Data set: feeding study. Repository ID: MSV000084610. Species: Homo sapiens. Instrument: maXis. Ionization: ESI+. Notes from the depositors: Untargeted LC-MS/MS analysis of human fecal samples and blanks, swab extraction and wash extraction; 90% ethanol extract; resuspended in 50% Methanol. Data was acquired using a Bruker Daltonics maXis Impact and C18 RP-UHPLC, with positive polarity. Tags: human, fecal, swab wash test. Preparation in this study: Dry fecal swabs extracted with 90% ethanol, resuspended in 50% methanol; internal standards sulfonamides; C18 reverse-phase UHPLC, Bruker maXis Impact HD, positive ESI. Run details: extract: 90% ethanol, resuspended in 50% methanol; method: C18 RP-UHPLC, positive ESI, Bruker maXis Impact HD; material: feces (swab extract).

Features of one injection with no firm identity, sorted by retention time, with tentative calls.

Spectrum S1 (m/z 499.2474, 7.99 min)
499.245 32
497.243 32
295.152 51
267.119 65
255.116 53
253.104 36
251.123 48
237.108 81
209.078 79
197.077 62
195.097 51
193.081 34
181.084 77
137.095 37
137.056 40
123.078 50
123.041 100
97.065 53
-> By mass alone: 97.065 C6H9O+.

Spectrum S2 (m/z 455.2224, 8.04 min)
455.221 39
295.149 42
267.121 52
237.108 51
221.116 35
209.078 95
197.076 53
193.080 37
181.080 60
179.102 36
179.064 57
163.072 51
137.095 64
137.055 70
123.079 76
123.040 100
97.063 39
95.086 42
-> C21H36NaO9+; most likely C21H36O9 as [M+Na]+. No structure assigned. A better scan would help confirm this. Estimated probability 0.81.
Annotated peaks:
- 95.086: C7H11+
- 97.063: C6H9O+
- 123.079: C8H11O+
- 137.095: C9H13O+
- 163.072: C8H12NaO2+
- 179.102: C9H16NaO2+
- 197.076: C8H14NaO4+
- 209.078: C9H14NaO4+
- 221.116: C13H17O3+
- 237.108: C11H18NaO4+
- 267.121: C14H19O5+
- 295.149: C14H24NaO5+
- 455.221: C21H36NaO9+ (precursor)

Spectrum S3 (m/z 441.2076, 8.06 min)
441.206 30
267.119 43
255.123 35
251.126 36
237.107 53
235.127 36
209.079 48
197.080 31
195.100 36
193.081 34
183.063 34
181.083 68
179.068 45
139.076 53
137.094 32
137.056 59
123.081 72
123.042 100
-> C20H34NaO9+; most likely C20H34O9 as [M+Na]+. No structure assigned. A better scan would help confirm this. Estimated probability 0.80.
Annotated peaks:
- 137.056: C6H10NaO2+
- 179.068: C8H12NaO3+
- 181.083: C8H14NaO3+
- 183.063: C7H12NaO4+
- 193.081: C9H14NaO3+
- 195.100: C11H15O3+
- 197.080: C10H13O4+
- 209.079: C11H13O4+
- 237.107: C11H18NaO4+
- 251.126: C14H19O4+
- 267.119: C12H20NaO5+
- 441.206: C20H34NaO9+ (precursor)

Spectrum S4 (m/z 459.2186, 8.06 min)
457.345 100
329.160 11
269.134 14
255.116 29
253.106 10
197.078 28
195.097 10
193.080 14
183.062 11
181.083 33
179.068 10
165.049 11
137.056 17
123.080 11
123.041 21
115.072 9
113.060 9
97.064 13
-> Tentative composition C20H36NaO10+. Another ion of the same compound would help confirm this.

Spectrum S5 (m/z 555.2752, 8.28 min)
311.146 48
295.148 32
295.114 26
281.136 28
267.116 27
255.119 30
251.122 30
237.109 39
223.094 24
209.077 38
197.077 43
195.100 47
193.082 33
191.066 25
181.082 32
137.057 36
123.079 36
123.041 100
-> Tentative formulas, best first: C26H44NaO11+, score 0.09.

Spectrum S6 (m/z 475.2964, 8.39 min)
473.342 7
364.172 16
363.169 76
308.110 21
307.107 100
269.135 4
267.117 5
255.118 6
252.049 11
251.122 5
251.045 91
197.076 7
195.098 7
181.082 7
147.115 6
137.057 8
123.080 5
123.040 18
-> C28H44O4P+; most likely C28H43O4P as [M+H]+. No structure assigned. Estimated probability 0.87.
Possible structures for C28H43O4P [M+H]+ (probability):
- bis(2,4-ditert-butylphenyl) hydrogen phosphate, CC(C)(C)c1ccc(OP(=O)(O)Oc2ccc(C(C)(C)C)cc2C(C)(C)C)c(C(C)(C)C)c1, p=0.44
- bis(2,6-ditert-butylphenyl) hydrogen phosphate, CC(C)(C)c1cccc(C(C)(C)C)c1OP(=O)(O)Oc1c(C(C)(C)C)cccc1C(C)(C)C, p=0.07
- bis(4-tert-butylphenyl) 2-ethylhexyl phosphate, CCCCC(CC)COP(=O)(Oc1ccc(C(C)(C)C)cc1)Oc1ccc(C(C)(C)C)cc1, p=0.04
- CC(C)(C)CC(C)(C)c1ccc(OP(=O)(O)Oc2ccc(C(C)(C)CC(C)(C)C)cc2)cc1, p=0.03
- something else, p=0.42
Annotated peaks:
- 123.080: C8H11O+
- 147.115: C11H15+
- 251.045: C12H12O4P+
- 307.107: C16H20O4P+
- 363.169: C20H28O4P+

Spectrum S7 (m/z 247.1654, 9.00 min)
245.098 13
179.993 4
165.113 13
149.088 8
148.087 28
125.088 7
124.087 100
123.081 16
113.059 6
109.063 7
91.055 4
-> Tentative composition C12H19N6+. A better scan would help confirm this. Estimated probability 0.86.
Annotated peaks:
- 124.087: C6H10N3+
- 165.113: C8H13N4+

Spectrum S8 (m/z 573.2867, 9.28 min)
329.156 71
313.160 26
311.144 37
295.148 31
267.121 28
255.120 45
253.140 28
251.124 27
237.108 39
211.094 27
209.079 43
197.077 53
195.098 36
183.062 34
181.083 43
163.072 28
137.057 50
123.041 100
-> No confident match or formula.

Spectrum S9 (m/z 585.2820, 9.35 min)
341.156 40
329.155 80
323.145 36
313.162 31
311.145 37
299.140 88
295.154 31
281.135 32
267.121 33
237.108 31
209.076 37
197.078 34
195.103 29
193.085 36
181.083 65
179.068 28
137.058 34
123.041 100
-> Unassigned.

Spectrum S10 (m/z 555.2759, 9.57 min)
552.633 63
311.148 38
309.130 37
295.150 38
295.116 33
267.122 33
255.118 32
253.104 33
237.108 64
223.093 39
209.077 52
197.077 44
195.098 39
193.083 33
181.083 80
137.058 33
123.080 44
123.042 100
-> By mass alone: 123.080 C8H11O+.

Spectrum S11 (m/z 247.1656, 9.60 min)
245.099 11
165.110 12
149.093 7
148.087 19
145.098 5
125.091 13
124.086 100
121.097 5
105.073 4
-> Tentative composition C12H19N6+. A better scan would help confirm this. Estimated probability 0.89.
Annotated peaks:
- 124.086: C6H10N3+

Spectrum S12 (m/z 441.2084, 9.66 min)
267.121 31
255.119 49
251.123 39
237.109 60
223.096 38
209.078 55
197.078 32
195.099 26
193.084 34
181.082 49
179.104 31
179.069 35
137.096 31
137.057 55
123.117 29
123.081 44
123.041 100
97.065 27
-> Tentative composition C20H34NaO9+. A better scan would help confirm this. Estimated probability 0.67.
Annotated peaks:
- 97.065: C6H9O+
- 137.057: C6H10NaO2+
- 137.096: C9H13O+
- 179.069: C10H11O3+
- 179.104: C9H16NaO2+
- 181.082: C8H14NaO3+
- 193.084: C11H13O3+
- 195.099: C9H16NaO3+
- 197.078: C8H14NaO4+
- 209.078: C9H14NaO4+
- 223.096: C12H15O4+
- 251.123: C12H20NaO4+
- 255.119: C11H20NaO5+
- 267.121: C14H19O5+

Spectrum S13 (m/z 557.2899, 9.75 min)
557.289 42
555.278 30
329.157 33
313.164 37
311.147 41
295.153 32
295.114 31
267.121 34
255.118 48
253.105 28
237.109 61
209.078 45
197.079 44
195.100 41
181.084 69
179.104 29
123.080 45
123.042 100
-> Tentative formulas, best first: C26H46NaO11+, score 0.16.

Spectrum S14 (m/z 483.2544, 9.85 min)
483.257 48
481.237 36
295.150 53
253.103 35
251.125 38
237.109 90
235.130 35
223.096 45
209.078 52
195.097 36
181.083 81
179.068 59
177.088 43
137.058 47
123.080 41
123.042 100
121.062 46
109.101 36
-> By mass alone: 123.080 C8H11O+, 109.101 C8H13+.

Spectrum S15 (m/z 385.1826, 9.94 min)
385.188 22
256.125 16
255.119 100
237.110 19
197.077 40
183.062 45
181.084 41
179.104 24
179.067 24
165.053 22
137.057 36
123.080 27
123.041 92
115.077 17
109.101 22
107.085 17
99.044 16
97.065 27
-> By mass alone: 123.080 C8H11O+, 109.101 C8H13+, 107.085 C8H11+, 99.044 C5H7O2+, 97.065 C6H9O+.

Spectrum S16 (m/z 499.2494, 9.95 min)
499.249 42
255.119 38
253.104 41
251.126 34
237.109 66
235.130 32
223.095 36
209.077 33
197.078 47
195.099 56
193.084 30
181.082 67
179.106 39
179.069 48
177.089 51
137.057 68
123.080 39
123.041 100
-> Tentative formulas, best first: C23H40NaO10+, score 0.09.

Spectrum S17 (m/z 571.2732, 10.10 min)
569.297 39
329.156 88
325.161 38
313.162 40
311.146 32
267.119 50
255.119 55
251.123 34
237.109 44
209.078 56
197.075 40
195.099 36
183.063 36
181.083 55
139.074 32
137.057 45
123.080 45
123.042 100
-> By mass alone: 123.080 C8H11O+.

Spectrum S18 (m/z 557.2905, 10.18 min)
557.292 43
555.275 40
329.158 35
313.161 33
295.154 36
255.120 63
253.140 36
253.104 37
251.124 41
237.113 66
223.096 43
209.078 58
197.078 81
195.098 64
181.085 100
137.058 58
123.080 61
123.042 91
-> Unknown.

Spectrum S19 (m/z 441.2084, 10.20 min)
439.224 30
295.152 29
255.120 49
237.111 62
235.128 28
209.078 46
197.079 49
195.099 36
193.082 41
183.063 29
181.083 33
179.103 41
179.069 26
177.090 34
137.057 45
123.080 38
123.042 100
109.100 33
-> Tentative composition C20H34NaO9+. A better scan would help confirm this. Estimated probability 0.66.
Annotated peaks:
- 109.100: C8H13+
- 123.080: C8H11O+
- 137.057: C6H10NaO2+
- 177.090: C11H13O2+
- 179.069: C10H11O3+
- 179.103: C9H16NaO2+
- 181.083: C8H14NaO3+
- 183.063: C7H12NaO4+
- 193.082: C9H14NaO3+
- 195.099: C9H16NaO3+
- 197.079: C10H13O4+
- 209.078: C9H14NaO4+
- 235.128: C12H20NaO3+
- 237.111: C13H17O4+
- 295.152: C16H23O5+

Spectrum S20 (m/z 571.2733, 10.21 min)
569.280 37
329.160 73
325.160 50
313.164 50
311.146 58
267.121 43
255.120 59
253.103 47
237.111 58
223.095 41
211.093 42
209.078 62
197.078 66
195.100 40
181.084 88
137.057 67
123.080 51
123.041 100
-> By mass alone: 123.080 C8H11O+.

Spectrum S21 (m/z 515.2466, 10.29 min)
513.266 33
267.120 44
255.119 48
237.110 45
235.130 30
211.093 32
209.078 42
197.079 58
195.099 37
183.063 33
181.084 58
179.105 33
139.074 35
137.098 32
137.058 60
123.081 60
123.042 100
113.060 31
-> By mass alone: 123.081 C8H11O+, 113.060 C6H9O2+.

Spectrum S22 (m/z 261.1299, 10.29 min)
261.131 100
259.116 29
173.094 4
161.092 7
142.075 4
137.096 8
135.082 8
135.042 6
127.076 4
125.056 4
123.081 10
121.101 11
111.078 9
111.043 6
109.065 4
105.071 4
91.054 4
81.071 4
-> By mass alone: 137.096 C9H13O+, 123.081 C8H11O+, 121.101 C9H13+, 91.054 C7H7+. Tentative formulas, best first: C12H21O6+, score 0.15.

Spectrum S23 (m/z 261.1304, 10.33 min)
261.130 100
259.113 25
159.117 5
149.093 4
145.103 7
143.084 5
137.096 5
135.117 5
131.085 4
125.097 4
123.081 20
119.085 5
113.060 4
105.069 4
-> By mass alone: 159.117 C12H15+, 143.084 C11H11+, 137.096 C9H13O+, 131.085 C10H11+, 119.085 C9H11+, 105.069 C8H9+.

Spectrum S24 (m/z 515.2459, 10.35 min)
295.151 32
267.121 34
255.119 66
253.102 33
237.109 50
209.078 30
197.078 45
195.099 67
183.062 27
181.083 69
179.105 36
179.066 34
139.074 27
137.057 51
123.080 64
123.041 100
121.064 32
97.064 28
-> By mass alone: 123.080 C8H11O+.

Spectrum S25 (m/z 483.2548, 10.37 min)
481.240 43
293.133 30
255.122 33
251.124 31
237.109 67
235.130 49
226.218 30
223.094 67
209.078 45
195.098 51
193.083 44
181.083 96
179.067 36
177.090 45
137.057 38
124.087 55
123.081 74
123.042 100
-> No confident match or formula.
